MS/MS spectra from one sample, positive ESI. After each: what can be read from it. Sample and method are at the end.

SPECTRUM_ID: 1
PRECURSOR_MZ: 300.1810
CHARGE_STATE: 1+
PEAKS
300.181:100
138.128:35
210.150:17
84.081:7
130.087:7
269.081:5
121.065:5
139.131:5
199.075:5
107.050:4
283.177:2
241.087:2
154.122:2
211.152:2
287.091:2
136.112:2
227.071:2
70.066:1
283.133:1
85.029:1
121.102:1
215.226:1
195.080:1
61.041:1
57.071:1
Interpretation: Ion formula probably C15H26NO5+. RT = 2.8 min.
Fragment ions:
  300.181 C15H26NO5+ precursor
  210.150 C12H20NO2+ (loss of C3H6O3)
  138.128 C9H16N+
  136.112 C9H14N+
  130.087 C6H12NO2+
  121.065 C8H9O+
  107.050 C7H7O+
  84.081 C5H10N+
  70.066 C4H8N+

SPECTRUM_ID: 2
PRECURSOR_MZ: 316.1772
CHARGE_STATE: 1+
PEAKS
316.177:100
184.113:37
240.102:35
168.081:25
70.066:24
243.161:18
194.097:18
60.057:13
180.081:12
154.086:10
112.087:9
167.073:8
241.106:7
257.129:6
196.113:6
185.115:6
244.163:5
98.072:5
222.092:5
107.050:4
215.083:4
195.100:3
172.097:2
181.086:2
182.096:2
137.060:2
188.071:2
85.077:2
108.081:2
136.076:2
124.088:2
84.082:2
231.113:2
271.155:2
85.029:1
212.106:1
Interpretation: By mass alone: 172.097 C8H14NO3+, 137.060 C8H9O2+, 112.087 C5H10N3+, 108.081 C7H10N+, 107.050 C7H7O+, 98.072 C4H8N3+, 85.077 C4H9N2+. Tentative formulas, best first: C16H22N5O2+ (score 0.42, explains 68%). RT = 2.8 min

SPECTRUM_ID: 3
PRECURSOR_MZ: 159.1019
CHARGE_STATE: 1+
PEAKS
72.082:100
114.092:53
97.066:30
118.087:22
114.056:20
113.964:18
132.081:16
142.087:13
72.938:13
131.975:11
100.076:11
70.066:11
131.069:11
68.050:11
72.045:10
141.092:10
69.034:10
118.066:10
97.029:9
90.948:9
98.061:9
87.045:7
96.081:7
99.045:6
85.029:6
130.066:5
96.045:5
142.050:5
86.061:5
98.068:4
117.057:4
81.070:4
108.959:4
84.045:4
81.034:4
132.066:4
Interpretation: By mass alone: 141.092 C8H13O2+, 118.087 C5H12NO2+, 114.092 C6H12NO+, 114.056 C5H8NO2+, 100.076 C5H10NO+, 99.045 C5H7O2+, 98.061 C5H8NO+, 97.066 C6H9O+, 96.081 C6H10N+, 87.045 C4H7O2+, 85.029 C4H5O2+. RT = 2.8 min

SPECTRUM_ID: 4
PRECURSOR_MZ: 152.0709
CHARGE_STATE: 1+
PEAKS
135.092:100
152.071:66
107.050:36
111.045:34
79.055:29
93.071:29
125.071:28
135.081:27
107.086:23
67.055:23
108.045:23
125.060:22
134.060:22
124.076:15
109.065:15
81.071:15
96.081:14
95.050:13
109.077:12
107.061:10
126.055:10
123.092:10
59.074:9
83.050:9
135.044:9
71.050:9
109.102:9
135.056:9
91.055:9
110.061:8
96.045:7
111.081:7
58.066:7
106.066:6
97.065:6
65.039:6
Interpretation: Ion formula C8H10NO2+; adduct and structure open. RT = 2.8 min.
Fragment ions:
  152.071 C8H10NO2+ precursor
  135.044 C8H7O2+ (loss of NH3)
  134.060 C8H8NO+ (loss of H2O)
  126.055 C6H8NO2+ (loss of C2H2)
  125.060 C7H9O2+ (loss of HCN)
  124.076 C7H10NO+ (loss of CO)
  111.045 C6H7O2+ (loss of C2H3N)
  110.061 C6H8NO+ (loss of C2H2O)
  109.065 C7H9O+ (loss of HNCO)
  108.045 C6H6NO+ (loss of C2H4O)
  107.050 C7H7O+ (loss of CH3NO)
  106.066 C7H8N+ (loss of CH2O2)
  97.065 C6H9O+ (loss of C2HNO)
  96.081 C6H10N+ (loss of C2O2)
  96.045 C5H6NO+ (loss of C3H4O)
  95.050 C6H7O+ (loss of C2H3NO)
  93.071 C7H9+ (loss of CHNO2)
  91.055 C7H7+ (loss of CH3NO2)
  83.050 C5H7O+ (loss of C3H3NO)
  81.071 C6H9+ (loss of C2HNO2)
  79.055 C6H7+ (loss of C2H3NO2)
  71.050 C4H7O+ (loss of C4H3NO)
  67.055 C5H7+ (loss of C3H3NO2)
  65.039 C5H5+ (loss of C3H5NO2)

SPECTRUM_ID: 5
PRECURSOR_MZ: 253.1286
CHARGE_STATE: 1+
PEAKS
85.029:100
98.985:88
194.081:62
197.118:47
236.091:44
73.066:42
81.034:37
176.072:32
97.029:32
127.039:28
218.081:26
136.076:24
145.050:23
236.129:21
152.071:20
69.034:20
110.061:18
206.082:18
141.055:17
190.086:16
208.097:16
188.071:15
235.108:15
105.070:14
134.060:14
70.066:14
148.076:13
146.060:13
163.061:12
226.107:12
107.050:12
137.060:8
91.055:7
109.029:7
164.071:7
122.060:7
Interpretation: Neutral losses: C6H12O6 to 73.066. By mass alone: 163.061 C6H11O5+, 152.071 C8H10NO2+, 148.076 C9H10NO+, 146.060 C9H8NO+, 136.076 C8H10NO+, 122.060 C7H8NO+, 110.061 C6H8NO+, 73.066 C4H9O+, 70.066 C4H8N+. RT = 2.8 min

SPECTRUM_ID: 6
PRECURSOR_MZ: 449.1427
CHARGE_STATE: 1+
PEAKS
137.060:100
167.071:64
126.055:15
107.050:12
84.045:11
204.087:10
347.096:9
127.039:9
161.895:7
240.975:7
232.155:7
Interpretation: Ion formula probably C17H30KO11+. Another ion of the same compound would help confirm this. RT = 2.9 min.
Fragment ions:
  240.975 C7H6KO7+
  167.071 C9H11O3+
  137.060 C8H9O2+
  127.039 C6H7O3+
  107.050 C7H7O+

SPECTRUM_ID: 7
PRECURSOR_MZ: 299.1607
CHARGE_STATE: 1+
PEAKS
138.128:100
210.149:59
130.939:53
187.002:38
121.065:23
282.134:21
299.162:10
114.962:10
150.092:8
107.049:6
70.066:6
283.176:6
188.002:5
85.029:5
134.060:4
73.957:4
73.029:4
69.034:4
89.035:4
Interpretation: Ion formula probably C14H23N2O5+. RT = 2.9 min.
Fragment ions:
  299.162 C14H23N2O5+ precursor
  282.134 C14H20NO5+ (loss of NH3)
  210.149 C12H20NO2+ (loss of C2H3NO3)
  150.092 C9H12NO+
  138.128 C9H16N+
  134.060 C8H8NO+
  121.065 C8H9O+
  107.049 C7H7O+
  89.035 C2H5N2O2+
  85.029 C4H5O2+
  73.029 C3H5O2+
  70.066 C4H8N+
  69.034 C4H5O+
Candidates, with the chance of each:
  CC(C)C(NC(Cc1ccc(O)cc1)C(=O)O)C(=O)O as [M+NH4]+: 0.16
  O=C(O)CC(NC(=O)C1CCC2CCCCC2N1)C(=O)O as [M+H]+: 0.04
  none of these: 0.80

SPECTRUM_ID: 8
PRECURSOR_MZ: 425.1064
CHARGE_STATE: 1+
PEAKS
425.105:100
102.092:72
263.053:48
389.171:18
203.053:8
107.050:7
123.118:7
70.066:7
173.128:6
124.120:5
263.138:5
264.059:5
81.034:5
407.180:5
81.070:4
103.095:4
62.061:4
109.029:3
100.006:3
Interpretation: Ion formula probably C17H22NaO11+. RT = 2.9 min

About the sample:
Organism or sample type: Cyrtopodium glutiniferum
Instrument: Q Exactive Plus
Preparation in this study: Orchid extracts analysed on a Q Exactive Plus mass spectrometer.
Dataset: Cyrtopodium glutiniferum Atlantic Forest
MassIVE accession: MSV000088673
